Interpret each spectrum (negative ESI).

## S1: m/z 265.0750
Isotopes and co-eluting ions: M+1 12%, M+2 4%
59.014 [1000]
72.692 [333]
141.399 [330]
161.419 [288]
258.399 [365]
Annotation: Composition C10H17O6S-; not identified further. A better scan would help confirm this. Some main peaks are unassigned, so the spectrum may be mixed. RT = 14.8 min Energy setting: 77.

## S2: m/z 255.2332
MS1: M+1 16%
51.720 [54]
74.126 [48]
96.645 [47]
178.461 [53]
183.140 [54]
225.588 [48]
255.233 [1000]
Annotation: Ion formula probably C16H31O2-. A better scan would help confirm this. RT = 14.9 min Energy setting: 77.

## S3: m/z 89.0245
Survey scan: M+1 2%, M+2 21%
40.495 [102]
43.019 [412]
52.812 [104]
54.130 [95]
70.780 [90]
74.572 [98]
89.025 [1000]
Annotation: Composition C3H5O3-; not identified further. A better scan would help confirm this. RT = 14.9 min Energy setting: 77.

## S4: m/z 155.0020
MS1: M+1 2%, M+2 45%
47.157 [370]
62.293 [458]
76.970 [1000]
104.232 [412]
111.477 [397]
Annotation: Ion formula probably C3H7O5S-. A better scan would help confirm this. RT = 14.9 min Energy setting: 77.

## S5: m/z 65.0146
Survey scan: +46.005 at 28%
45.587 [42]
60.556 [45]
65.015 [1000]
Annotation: Composition C3HN2-; not identified further. A better scan would help confirm this. RT = 14.8 min Energy setting: 77.

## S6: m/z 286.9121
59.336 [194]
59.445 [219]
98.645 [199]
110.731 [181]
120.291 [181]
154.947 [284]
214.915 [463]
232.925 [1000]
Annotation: Likely inorganic or metal-containing ion. A better scan would help confirm this. (p = 0.78). RT = 14.8 min Energy setting: 77.

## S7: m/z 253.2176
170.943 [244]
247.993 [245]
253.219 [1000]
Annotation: Composition C16H29O2-; not identified further. A better scan would help confirm this. The spectrum may be mixed. RT = 14.9 min Energy setting: 77.

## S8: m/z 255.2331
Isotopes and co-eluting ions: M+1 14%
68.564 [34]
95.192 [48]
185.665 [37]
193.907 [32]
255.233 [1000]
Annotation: Composition C16H31O2-; not identified further. A better scan would help confirm this. RT = 14.8 min Energy setting: 77.

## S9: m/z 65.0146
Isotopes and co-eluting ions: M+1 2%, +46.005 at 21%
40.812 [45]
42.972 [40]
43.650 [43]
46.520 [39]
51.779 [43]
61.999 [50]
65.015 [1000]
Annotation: Ion formula probably C3HN2-. A better scan would help confirm this. RT = 14.9 min Energy setting: 77.

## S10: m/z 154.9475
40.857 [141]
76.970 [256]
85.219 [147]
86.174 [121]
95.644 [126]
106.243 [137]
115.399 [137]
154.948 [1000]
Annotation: Ion formula probably C2H3O4S2-. A better scan would help confirm this. The spectrum may be mixed. RT = 14.8 min Energy setting: 77.

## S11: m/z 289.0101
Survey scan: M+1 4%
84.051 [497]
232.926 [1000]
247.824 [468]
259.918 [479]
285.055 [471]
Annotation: Likely inorganic or metal-containing ion. (p = 0.65). RT = 14.8 min Energy setting: 77.

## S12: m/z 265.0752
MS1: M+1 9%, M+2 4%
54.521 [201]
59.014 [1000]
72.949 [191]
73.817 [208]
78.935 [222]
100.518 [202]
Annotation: Ion formula probably C10H17O6S-. Some main peaks are unassigned, so the spectrum may be mixed. RT = 14.9 min Energy setting: 77.

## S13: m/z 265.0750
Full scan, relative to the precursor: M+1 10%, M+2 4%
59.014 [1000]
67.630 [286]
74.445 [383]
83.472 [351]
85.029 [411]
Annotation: Ion formula probably C10H17O6S-. A better scan would help confirm this. (p = 0.87). RT = 14.9 min Energy setting: 77.
Peak assignments: 85.029 C4H5O2- | 59.014 C2H3O2-

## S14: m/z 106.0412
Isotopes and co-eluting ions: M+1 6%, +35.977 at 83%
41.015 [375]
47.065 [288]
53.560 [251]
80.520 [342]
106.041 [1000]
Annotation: Composition C5H4N3-; not identified further. A better scan would help confirm this. RT = 14.9 min Energy setting: 77.

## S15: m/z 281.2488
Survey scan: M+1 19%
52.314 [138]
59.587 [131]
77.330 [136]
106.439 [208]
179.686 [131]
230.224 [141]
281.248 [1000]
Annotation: Ion formula probably C18H33O2-. A better scan would help confirm this. RT = 14.8 min Energy setting: 77.

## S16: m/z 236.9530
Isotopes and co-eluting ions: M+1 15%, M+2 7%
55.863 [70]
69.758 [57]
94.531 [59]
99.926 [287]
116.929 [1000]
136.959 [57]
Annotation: Likely inorganic or metal-containing ion. A better scan would help confirm this. (p = 0.78). RT = 14.8 min Energy setting: 77.

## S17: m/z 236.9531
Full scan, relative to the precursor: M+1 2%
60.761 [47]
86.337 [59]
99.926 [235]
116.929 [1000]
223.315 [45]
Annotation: Likely inorganic or metal-containing ion. A better scan would help confirm this. (p = 0.78). RT = 14.9 min Energy setting: 77.

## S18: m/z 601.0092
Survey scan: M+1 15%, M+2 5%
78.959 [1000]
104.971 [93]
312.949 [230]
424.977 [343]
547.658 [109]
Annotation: Likely Uridine 5'-diphosphoglucuronic acid, O=C(O)C1OC(OP(=O)(O)OP(=O)(O)OCC2OC(n3ccc(=O)[nH]c3=O)C(O)C2O)C(O)C(O)C1O or a close isomer (C15H22N2O18P2, [M+Na-2H]-). Another ion of the same compound would help confirm this. (p = 0.84). RT = 14.9 min Energy setting: 77.
Peak assignments: 424.977 C9H12N2NaO12P2- | 78.959 O3P-

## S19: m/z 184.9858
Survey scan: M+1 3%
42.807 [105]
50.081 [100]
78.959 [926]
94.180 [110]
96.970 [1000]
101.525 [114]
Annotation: [M-H]- of C3H7O7P; best candidate, uncertain: 3-phosphoglyceric acid, O=C(O)C(O)COP(=O)(O)O. (p = 0.59). RT = 14.8 min Energy setting: 77.
Structure candidates for C3H7O7P [M-H]-, most likely first: 3-phosphoglyceric acid, O=C(O)C(O)COP(=O)(O)O 59% | 2-phosphoglyceric acid, O=C(O)C(CO)OP(=O)(O)O 22% | phosphono 2,3-dihydroxypropanoate, O=C(OP(=O)(O)O)C(O)CO 3% | not listed 16%
Peak assignments: 96.970 H2O4P- (C3H4O3 lost) | 78.959 O3P-

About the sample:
Species: Escherichia coli
Instrument: Thermo Orbitrap Exploris 240
Strain: clinical isolate
Time: 4 h
Dose: 4x MIC
Material: bacterial cell pellet
Study: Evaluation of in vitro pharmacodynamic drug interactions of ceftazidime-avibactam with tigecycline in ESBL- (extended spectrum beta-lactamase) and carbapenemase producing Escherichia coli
